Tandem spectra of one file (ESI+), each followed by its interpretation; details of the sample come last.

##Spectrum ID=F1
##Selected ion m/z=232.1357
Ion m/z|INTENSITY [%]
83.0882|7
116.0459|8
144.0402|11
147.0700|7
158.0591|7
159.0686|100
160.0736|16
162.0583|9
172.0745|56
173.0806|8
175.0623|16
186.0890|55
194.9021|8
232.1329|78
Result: Likely calcium adduct ion: CaC13H22N+. Retention 3.3 min.

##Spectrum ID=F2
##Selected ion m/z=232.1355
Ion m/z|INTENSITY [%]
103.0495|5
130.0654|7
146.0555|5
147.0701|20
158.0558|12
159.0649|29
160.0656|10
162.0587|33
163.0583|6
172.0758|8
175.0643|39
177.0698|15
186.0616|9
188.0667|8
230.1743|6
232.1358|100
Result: Likely formula C14H17NO2 ([M+H]+, ion C14H18NO2+). Retention 3.4 min.

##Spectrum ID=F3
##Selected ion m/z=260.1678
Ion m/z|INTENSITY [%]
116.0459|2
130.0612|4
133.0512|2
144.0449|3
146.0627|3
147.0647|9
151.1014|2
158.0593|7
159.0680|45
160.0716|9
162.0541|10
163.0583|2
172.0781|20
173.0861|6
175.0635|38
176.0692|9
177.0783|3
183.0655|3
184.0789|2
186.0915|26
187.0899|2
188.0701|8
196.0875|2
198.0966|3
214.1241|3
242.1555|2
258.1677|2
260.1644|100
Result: Likely calcium adduct ion: CaC15H26N+. Retention 3.5 min.

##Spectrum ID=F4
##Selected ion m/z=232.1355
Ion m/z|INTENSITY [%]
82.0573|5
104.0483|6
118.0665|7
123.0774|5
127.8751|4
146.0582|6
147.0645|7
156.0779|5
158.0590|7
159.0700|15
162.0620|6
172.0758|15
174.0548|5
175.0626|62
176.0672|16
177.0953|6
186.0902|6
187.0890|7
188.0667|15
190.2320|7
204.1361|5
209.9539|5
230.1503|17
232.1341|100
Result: Ion formula probably C14H18NO2+. Retention 3.5 min.
Candidates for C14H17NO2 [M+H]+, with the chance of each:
  1-hydroxy-2-pentylquinolin-4-one, CCCCCc1cc(=O)c2ccccc2n1O 12%
  3-hydroxy-2-pentyl-1H-quinolin-4-one, CCCCCc1nc2ccccc2c(O)c1O (in silico) 5%
  4-hydroxy-3-pentyl-2H-isoquinolin-1-one, CCCCCc1[nH]c(=O)c2ccccc2c1O 4%
  something else 79%

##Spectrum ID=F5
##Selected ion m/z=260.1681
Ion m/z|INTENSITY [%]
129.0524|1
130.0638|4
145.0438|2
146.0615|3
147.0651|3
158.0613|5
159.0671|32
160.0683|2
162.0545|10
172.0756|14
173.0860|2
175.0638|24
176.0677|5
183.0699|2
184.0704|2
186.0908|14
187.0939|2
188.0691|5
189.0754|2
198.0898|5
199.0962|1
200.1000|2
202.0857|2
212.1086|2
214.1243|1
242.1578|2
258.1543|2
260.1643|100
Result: Likely calcium adduct ion: CaC15H26N+. Retention 3.5 min.

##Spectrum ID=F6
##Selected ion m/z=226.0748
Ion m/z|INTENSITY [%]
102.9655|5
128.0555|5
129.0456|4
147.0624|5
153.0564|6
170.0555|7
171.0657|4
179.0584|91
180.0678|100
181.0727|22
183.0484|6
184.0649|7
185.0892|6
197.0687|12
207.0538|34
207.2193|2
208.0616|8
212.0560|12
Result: Likely calcium adduct ion: CaC6H18O6+. A better scan would help confirm this. Retention 3.6 min.

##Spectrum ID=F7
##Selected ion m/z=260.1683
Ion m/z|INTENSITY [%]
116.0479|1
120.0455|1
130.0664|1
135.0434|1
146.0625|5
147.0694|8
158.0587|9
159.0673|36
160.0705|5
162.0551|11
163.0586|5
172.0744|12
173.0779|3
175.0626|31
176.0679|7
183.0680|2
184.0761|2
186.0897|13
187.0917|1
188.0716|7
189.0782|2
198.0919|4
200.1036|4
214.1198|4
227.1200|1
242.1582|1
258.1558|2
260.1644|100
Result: Likely calcium adduct ion: CaC15H26N+. Retention 3.6 min.

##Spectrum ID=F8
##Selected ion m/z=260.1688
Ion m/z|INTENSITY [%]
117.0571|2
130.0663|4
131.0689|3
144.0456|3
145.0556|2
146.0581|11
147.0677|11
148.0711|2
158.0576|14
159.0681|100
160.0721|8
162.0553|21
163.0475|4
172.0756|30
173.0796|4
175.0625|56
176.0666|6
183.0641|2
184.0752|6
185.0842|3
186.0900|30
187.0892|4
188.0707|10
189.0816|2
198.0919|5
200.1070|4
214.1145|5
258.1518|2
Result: Likely calcium adduct ion: CaC15H26N+. Retention 3.7 min.

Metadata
Species: Pseudomonas aeruginosa
Acquired on: microTOF LC
Strain: PA14
Extract: ethyl acetate/methanol
Genotype: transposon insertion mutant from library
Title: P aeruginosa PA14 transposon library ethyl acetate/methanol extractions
